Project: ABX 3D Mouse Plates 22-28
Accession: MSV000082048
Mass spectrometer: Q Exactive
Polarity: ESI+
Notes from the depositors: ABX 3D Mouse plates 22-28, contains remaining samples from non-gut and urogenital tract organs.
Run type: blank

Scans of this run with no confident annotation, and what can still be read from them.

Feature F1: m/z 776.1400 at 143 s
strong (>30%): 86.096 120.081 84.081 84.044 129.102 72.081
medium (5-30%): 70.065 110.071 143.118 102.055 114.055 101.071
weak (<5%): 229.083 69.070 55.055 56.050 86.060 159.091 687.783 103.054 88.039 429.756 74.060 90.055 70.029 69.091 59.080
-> Not annotated.

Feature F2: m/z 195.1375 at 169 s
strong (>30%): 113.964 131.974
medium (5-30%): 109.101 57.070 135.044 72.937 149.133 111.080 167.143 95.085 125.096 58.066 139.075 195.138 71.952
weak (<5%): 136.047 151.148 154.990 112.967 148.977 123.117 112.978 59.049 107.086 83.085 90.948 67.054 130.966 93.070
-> Tentative composition C12H19O2+. Much of the strong signal is not assigned to this ion.

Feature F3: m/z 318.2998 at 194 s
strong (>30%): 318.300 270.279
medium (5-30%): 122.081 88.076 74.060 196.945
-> C18H40NO3+; most likely C18H39NO3 as [M+H]+. No structure assigned. (p = 0.78).
Annotated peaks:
- 318.300 C18H40NO3+ (precursor)
- 270.279 C17H36NO+ (loss of CH4O2)
- 122.081 C4H12NO3+
- 88.076 C4H10NO+
- 74.060 C3H8NO+

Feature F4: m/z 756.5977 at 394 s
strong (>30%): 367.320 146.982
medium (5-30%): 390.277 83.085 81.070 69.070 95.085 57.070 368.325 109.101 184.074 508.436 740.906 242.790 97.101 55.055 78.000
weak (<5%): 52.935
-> Unknown.

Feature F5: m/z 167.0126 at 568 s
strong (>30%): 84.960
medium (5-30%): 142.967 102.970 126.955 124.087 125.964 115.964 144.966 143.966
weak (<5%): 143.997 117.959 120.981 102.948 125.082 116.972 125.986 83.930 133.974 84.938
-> Reads as inorganic or metal-containing ion. (p = 0.80)

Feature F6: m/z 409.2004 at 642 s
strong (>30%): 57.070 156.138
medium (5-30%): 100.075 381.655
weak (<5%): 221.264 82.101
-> Tentatively S-(dibutylcarbamoyldisulfanyl) N,N-dibutylcarbamothioate, CCCCN(CCCC)C(=O)SSSC(=O)N(CCCC)CCCC (C18H36N2O2S3, [M+H]+). (p = 0.66).
Chance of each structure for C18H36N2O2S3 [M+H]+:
- S-(dibutylcarbamoyldisulfanyl) N,N-dibutylcarbamothioate, CCCCN(CCCC)C(=O)SSSC(=O)N(CCCC)CCCC 0.66
- other 0.34
Annotated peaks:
- 156.138 C9H18NO+
- 100.075 C5H10NO+
- 57.070 C4H9+

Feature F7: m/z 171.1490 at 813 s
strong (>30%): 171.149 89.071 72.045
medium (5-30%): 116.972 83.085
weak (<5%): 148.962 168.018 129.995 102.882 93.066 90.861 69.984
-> C9H19N2O+; most likely C9H18N2O as [M+H]+. No structure assigned. (p = 0.88).
Chance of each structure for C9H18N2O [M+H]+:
- 3-Cyclohexyl-1,1-dimethylurea, CN(C)C(=O)NC1CCCCC1 0.15
- other 0.85
Annotated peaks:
- 171.149 C9H19N2O+ (precursor)
- 89.071 C3H9N2O+ (loss of C6H10)
- 83.085 C6H11+ (loss of C3H8N2O)
- 72.045 C3H6NO+ (loss of C6H13N)

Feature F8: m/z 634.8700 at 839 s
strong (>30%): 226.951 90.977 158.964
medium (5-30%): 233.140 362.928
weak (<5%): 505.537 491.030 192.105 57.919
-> Reads as inorganic or metal-containing ion. (p = 0.80)

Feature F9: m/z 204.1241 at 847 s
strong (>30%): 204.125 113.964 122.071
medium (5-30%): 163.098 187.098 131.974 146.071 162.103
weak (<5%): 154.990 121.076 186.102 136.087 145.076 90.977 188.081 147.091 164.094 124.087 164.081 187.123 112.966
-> Composition C10H14N5+; not identified further. (p = 0.96).
Annotated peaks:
- 204.125 C10H14N5+ (precursor)
- 187.098 C10H11N4+ (loss of NH3)
- 164.094 C7H10N5+ (loss of C3H4)
- 163.098 C8H11N4+ (loss of C2H3N)
- 162.103 C9H12N3+ (loss of CH2N2)
- 147.091 C9H11N2+ (loss of CH3N3)
- 146.071 C8H8N3+ (loss of C2H6N2)
- 145.076 C9H9N2+ (loss of CH5N3)
- 136.087 C7H10N3+ (loss of C3H4N2)
- 124.087 C6H10N3+ (loss of C4H4N2)
- 122.071 C6H8N3+ (loss of C4H6N2)
- 121.076 C7H9N2+ (loss of C3H5N3)

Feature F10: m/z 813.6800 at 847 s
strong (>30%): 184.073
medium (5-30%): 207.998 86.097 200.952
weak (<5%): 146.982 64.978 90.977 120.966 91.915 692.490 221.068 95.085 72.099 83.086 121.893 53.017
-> C47H94N2O6P+; most likely C47H93N2O6P as [M+H]+. No structure assigned. (p = 0.78).
Annotated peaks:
- 184.073 C5H15NO4P+
- 86.097 C5H12N+

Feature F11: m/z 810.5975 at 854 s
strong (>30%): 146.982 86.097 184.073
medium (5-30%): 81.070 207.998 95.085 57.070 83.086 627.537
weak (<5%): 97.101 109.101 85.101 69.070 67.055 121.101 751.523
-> Tentative composition C46H85NO8P+. This scan alone may not settle the call. Much of the strong signal is not assigned to this ion.

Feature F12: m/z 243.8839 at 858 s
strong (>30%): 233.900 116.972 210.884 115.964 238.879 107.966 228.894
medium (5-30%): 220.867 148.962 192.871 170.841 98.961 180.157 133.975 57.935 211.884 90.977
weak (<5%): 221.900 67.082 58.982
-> Reads as inorganic or metal-containing ion. (p = 0.80)

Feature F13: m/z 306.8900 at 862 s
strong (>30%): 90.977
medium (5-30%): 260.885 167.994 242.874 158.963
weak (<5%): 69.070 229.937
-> Reads as inorganic or metal-containing ion. (p = 0.80)

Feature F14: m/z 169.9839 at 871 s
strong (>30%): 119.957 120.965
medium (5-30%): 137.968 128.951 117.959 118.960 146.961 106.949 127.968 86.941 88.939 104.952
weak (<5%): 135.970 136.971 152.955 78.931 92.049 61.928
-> Reads as inorganic or metal-containing ion. (p = 0.80)

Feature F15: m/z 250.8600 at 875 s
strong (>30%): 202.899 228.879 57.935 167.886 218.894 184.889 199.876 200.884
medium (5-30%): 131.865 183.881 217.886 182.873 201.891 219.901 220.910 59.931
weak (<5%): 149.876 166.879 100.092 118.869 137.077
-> Reads as inorganic or metal-containing ion. (p = 0.80)

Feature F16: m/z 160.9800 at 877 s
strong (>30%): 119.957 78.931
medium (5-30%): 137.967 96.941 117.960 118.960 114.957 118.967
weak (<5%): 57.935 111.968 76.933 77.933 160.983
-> Reads as inorganic or metal-containing ion. (p = 0.80)
